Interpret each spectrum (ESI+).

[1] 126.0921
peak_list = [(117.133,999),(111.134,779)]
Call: Ion formula probably C7H12NO+. Possibly formed in the source. Retention time: 49 s. CE 15.

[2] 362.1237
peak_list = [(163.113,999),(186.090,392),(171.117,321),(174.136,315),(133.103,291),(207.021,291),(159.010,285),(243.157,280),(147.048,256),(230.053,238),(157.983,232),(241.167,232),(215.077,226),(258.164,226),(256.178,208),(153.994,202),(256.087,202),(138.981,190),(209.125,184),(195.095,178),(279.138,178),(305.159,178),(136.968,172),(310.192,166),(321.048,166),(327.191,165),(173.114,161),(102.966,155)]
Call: Ion formula C18H20NO7+; adduct and structure open. A better scan would help confirm this. Some main peaks are unassigned, so the spectrum may be mixed. Retention time: 348 s. CE 15.

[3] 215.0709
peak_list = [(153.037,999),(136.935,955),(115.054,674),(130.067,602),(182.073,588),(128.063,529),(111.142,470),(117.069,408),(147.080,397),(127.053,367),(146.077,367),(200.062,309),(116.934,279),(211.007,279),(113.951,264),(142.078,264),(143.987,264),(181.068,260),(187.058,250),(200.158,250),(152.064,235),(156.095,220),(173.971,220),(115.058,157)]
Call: Ion formula probably C13H11O3+. A better scan would help confirm this. Some main peaks are unassigned, so the spectrum may be mixed. Retention time: 368 s. CE 15.

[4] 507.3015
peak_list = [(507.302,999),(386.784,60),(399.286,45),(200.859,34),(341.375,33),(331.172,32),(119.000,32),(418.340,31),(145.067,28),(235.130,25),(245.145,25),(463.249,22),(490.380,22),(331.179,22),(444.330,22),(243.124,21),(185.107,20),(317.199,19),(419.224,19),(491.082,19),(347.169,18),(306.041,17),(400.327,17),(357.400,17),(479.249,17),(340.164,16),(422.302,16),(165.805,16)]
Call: No annotation. Retention time: 536 s. CE 15.

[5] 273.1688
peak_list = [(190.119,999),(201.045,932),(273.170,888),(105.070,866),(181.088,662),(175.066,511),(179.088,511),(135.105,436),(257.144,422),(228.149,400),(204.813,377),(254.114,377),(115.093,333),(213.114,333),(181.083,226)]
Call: Neutral losses: CH3NO to 228.149. Low-mass fragments fit 105.070 C8H9+. The spectrum may be mixed. Retention time: 606 s. CE 15.

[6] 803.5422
peak_list = [(413.267,999),(414.264,252),(481.185,145,"C25H30NaO8+"),(394.799,98),(414.273,82),(158.964,74),(122.924,72),(199.971,66),(288.174,66),(567.037,64),(452.807,62),(480.403,60),(258.897,58),(269.249,58,"C17H33O2+"),(648.516,56),(765.643,56),(206.020,52),(408.908,50),(394.785,50),(582.989,48),(668.095,48),(453.179,46),(184.077,45),(346.221,44),(351.222,44),(361.136,44),(401.666,44),(448.927,44)]
Call: Ion formula probably C48H76NaO8+. Retention time: 641 s. CE 15.

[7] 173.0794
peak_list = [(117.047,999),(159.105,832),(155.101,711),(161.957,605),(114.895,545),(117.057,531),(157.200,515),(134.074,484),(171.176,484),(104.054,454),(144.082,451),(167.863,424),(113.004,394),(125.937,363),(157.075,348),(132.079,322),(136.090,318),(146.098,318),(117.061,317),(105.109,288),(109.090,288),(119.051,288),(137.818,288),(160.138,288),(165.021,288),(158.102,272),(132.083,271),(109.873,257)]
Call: Unknown. Retention time: 676 s. CE 15.

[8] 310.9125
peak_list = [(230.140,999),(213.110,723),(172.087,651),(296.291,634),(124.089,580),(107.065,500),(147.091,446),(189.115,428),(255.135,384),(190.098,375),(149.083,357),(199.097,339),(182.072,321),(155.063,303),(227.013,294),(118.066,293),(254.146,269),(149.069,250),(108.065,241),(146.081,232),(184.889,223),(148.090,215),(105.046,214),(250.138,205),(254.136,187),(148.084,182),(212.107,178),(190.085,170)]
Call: No confident match or formula. The spectrum may be mixed. Retention time: 799 s. CE 15.

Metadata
Acquired on: Waters SYNAPT G2-S
